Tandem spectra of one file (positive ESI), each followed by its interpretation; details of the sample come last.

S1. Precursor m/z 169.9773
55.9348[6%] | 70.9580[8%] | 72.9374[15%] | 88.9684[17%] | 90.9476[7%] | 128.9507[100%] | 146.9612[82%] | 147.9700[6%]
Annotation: Reads as inorganic or metal-containing ion. Estimated probability 0.80. Retention time: 420 s.

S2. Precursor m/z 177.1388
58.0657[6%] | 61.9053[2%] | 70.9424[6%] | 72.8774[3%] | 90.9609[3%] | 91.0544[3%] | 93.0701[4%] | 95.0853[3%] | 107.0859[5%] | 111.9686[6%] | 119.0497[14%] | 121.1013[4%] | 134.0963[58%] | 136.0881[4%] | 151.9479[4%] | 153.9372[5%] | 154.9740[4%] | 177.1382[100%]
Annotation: Fragment formulas: 134.0963 C9H12N+, 121.1013 C9H13+, 107.0859 C8H11+, 93.0701 C7H9+, 91.0544 C7H7+, 58.0657 C3H8N+. Ion C11H17N2+, likely [M+H]+ of C11H16N2; structure open. Estimated probability 0.85. Retention time: 426 s.
Ranked candidates for C11H16N2 [M+H]+: 0.20 1-(3-Methylphenyl)piperazine, Cc1cccc(N2CCNCC2)c1; 0.05 1-(4-methylphenyl)piperazine, Cc1ccc(N2CCNCC2)cc1; 0.03 Ortho-Methylphenylpiperazine, Cc1ccccc1N1CCNCC1; 0.03 1-methyl-3-phenylpiperazine, CN1CCNC(c2ccccc2)C1; 0.69 other

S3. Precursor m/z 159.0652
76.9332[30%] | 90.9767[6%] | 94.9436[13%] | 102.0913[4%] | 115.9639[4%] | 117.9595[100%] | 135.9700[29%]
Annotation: Reads as inorganic or metal-containing ion. Estimated probability 0.80. Retention time: 427 s.

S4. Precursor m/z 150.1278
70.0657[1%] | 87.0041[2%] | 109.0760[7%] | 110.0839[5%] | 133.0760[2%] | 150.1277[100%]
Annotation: Best ion formula, uncertain: C10H16N+. Retention time: 430 s.

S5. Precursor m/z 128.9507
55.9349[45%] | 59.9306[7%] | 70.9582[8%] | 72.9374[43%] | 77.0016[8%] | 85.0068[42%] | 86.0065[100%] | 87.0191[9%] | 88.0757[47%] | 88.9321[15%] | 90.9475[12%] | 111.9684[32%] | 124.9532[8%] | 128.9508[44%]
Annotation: Reads as iron adduct ion (FeC2H3NO2+). This scan alone may not settle the call. Estimated probability 0.95. Retention time: 433 s.

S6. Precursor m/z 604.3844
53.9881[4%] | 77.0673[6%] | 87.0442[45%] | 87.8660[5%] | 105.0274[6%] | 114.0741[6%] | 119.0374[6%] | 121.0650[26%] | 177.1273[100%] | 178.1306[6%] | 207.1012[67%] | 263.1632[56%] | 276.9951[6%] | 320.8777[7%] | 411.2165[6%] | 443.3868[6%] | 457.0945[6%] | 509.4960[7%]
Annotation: Assigned ions: 263.1632 C16H23O3+, 207.1012 C12H15O3+, 177.1273 C12H17O+, 87.0442 C4H7O2+. Likely Cc1cc(CCC(=O)OCCOCCOCCOC(=O)CCc2cc(C)c(O)c(C(C)(C)C)c2)cc(C(C)(C)C)c1O (C34H50O8, [M+NH4]+). Estimated probability 0.82. Retention time: 434 s.
Ranked candidates for C34H50O8 [M+NH4]+: 0.82 Cc1cc(CCC(=O)OCCOCCOCCOC(=O)CCc2cc(C)c(O)c(C(C)(C)C)c2)cc(C(C)(C)C)c1O; 0.18 other

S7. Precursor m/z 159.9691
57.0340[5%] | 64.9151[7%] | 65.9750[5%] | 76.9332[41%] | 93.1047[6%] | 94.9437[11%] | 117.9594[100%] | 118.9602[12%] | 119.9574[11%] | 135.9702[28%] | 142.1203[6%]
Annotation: Reads as inorganic or metal-containing ion. Estimated probability 0.80. Retention time: 434 s.

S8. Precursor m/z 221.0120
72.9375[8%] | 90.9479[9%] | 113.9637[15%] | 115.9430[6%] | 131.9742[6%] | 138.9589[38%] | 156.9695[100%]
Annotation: Reads as inorganic or metal-containing ion. Estimated probability 0.80. Retention time: 434 s.

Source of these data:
Organism: Rattus
MS platform: Q Exactive
Preparation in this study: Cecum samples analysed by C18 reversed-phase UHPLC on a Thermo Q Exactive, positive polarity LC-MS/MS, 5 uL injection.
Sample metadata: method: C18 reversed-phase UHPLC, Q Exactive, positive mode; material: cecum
Title: SEED - Rat Cecum
